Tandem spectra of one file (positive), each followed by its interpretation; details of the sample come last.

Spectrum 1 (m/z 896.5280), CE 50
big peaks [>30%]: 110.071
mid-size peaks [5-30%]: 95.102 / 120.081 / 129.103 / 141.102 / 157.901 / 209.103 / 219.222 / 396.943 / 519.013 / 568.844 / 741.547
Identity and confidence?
Low-mass fragments fit 141.102 C7H13N2O+, 110.071 C5H8N3+. Commonly read as 110.071 (histidine immonium), though other structures fit. RT = 13.1 min

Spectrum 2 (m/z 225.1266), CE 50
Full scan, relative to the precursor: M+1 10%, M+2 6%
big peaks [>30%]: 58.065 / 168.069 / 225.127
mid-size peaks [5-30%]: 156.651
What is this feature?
Ion formula C8H21N2O3S+; adduct and structure open. RT = 13.1 min.
Candidates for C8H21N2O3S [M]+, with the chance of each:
  3-aminopropyl-dimethyl-(3-sulfopropyl)azanium, C[N+](C)(CCCN)CCCS(=O)(=O)O: 30%
  other: 70%
Peak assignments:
  58.065 = C3H8N+ (loss of C5H13NO3S)
  168.069 = C5H14NO3S+ (loss of C3H7N)
  225.127 = C8H21N2O3S+ precursor

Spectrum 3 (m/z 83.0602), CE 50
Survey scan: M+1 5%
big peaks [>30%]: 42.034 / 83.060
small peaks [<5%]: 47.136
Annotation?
Ion formula C4H7N2+; adduct and structure open. A better scan would help confirm this. RT = 13.1 min.
Peak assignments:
  42.034 = C2H4N+ (loss of C2H3N)
  83.060 = C4H7N2+ precursor

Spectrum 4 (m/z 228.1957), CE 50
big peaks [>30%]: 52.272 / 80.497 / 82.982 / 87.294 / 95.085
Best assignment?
Ion formula C13H26NO2+; adduct and structure open. A better scan would help confirm this. Much of the strong signal is not assigned to this ion. RT = 13.1 min

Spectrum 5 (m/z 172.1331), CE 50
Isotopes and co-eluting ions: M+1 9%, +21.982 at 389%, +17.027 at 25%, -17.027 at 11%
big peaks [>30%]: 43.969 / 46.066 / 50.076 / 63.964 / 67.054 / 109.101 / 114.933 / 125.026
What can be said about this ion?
Likely formula C9H17NO2 ([M+H]+, ion C9H18NO2+). RT = 13.1 min.
Candidates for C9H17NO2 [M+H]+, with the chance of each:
  gabapentin, NCC1(CC(=O)O)CCCCC1: 34%
  other: 66%
Peak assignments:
  46.066 = C2H8N+ (loss of C7H10O2)
  67.054 = C5H7+ (loss of C4H11NO2)
  109.101 = C8H13+ (loss of CH5NO2)

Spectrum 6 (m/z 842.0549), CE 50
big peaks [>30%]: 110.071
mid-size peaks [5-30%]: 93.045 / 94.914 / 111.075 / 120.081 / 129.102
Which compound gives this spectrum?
Low-mass fragments fit 129.102 C6H13N2O+, 120.081 C8H10N+, 110.071 C5H8N3+, 93.045 C5H5N2+. Commonly read as 120.081 (phenylalanine immonium), 110.071 (histidine immonium), though other structures fit. The spectrum may be mixed. RT = 13.1 min

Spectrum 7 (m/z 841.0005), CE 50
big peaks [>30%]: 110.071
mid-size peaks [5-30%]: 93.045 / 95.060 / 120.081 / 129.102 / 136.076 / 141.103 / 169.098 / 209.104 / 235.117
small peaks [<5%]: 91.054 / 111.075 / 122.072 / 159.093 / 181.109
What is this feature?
Low-mass fragments fit 136.076 C8H10NO+, 129.102 C6H13N2O+, 120.081 C8H10N+, 110.071 C5H8N3+, 95.060 C5H7N2+, 93.045 C5H5N2+. Commonly read as 120.081 (phenylalanine immonium), 110.071 (histidine immonium), though other structures fit. The spectrum may be mixed. RT = 13.1 min

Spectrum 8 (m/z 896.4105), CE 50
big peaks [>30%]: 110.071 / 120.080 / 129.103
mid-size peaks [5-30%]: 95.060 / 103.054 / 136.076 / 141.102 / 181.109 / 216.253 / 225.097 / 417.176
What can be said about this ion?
Low-mass fragments fit 141.102 C7H13N2O+, 136.076 C8H10NO+, 129.103 C6H13N2O+, 120.080 C8H10N+, 110.071 C5H8N3+, 103.054 C8H7+, 95.060 C5H7N2+. Commonly read as 120.080 (phenylalanine immonium), 110.071 (histidine immonium), though other structures fit. The spectrum may be mixed. RT = 13.1 min

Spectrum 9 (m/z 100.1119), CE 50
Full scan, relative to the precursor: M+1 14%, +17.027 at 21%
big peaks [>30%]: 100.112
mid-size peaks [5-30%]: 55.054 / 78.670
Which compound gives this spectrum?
Ion formula C6H14N+; adduct and structure open. A better scan would help confirm this. RT = 13.1 min.
Peak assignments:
  55.054 = C4H7+ (loss of C2H7N)
  100.112 = C6H14N+ precursor

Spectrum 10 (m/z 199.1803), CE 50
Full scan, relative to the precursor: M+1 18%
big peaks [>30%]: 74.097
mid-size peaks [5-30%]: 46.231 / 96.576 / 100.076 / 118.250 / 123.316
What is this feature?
Likely formula C11H22N2O ([M+H]+, ion C11H23N2O+). Likely class: Organic carbonic acids and derivatives. RT = 13.2 min.
Candidates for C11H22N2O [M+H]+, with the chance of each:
  3-cyclohexyl-1,1-diethylurea, CCN(CC)C(=O)NC1CCCCC1: 22%
  other: 78%
Peak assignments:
  74.097 = C4H12N+ (loss of C7H11NO)
  100.076 = C5H10NO+ (loss of C6H13N)

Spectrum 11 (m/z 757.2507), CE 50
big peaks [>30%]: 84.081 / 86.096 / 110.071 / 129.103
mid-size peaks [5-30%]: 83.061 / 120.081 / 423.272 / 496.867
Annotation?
Low-mass fragments fit 129.103 C6H13N2O+, 120.081 C8H10N+, 110.071 C5H8N3+, 86.096 C5H12N+, 84.081 C5H10N+, 83.061 C4H7N2+. Commonly read as 120.081 (phenylalanine immonium), 110.071 (histidine immonium), 86.096 (leucine or isoleucine immonium), though other structures fit. The spectrum may be mixed. RT = 13.2 min

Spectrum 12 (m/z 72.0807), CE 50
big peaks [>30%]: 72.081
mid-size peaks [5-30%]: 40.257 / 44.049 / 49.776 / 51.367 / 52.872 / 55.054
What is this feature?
Likely formula C4H9N ([M+H]+, ion C4H10N+). RT = 13.2 min.
Candidates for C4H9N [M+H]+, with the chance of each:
  Pyrrolidine, C1CCNC1: 18%
  butan-1-imine, CCCC=N: 3%
  other: 79%
Peak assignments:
  44.049 = C2H6N+ (loss of C2H4)
  55.054 = C4H7+ (loss of NH3)
  72.081 = C4H10N+ precursor

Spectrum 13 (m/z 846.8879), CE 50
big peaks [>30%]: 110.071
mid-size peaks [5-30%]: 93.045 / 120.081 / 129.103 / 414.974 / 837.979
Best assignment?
Low-mass fragments fit 120.081 C8H10N+, 110.071 C5H8N3+, 93.045 C5H5N2+. Commonly read as 120.081 (phenylalanine immonium), 110.071 (histidine immonium), though other structures fit. RT = 13.2 min

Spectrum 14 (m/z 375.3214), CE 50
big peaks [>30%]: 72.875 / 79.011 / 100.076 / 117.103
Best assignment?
Best ion formula, uncertain: C20H43N2O4+. The spectrum may be mixed. RT = 13.2 min.
Peak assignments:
  100.076 = C5H10NO+
  117.103 = C5H13N2O+

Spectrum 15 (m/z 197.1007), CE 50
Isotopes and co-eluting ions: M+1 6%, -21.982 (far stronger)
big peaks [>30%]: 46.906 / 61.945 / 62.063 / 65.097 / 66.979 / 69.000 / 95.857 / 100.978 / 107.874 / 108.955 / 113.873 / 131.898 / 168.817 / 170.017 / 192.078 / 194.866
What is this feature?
Ion formula C6H14N4NaO2+; adduct and structure open. A better scan would help confirm this. Much of the strong signal is not assigned to this ion. RT = 13.2 min

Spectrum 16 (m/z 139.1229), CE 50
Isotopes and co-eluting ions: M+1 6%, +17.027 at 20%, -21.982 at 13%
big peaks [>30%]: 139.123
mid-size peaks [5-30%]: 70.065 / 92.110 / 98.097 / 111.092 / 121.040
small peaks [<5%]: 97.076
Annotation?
Ion formula C8H15N2+; adduct and structure open. RT = 13.2 min.
Peak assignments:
  70.065 = C4H8N+ (loss of C4H7N)
  97.076 = C5H9N2+ (loss of C3H6)
  98.097 = C6H12N+ (loss of C2H3N)
  111.092 = C6H11N2+ (loss of C2H4)
  139.123 = C8H15N2+ precursor

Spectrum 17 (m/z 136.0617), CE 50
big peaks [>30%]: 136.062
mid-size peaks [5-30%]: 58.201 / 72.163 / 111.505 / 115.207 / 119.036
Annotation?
Ion formula C5H6N5+; adduct and structure open. A better scan would help confirm this. RT = 13.2 min

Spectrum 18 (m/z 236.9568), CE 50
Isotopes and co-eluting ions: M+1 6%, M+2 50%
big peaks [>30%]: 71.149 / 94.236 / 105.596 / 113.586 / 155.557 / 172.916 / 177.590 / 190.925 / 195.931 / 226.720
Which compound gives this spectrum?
Reads as inorganic or metal-containing ion. RT = 13.2 min

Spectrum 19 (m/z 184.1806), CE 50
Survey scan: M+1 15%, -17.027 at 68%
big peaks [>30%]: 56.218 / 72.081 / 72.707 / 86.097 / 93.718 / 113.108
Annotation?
Ion formula C10H22N3+; adduct and structure open. RT = 13.2 min.
Peak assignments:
  72.081 = C4H10N+ (loss of C6H12N2)
  86.097 = C5H12N+ (loss of C5H10N2)
  113.108 = C6H13N2+ (loss of C4H9N)

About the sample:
Source: Homo sapiens (uninfected)
MS platform: Thermo Orbitrap Exploris 240
This injection: dose: 41 µM; material: red blood cells; time: 12 h; health: uninfected; chromatography: HILIC; Atlantis Premier BEH Z-HILIC (100 x 2.1mm, 1.7um)
Study: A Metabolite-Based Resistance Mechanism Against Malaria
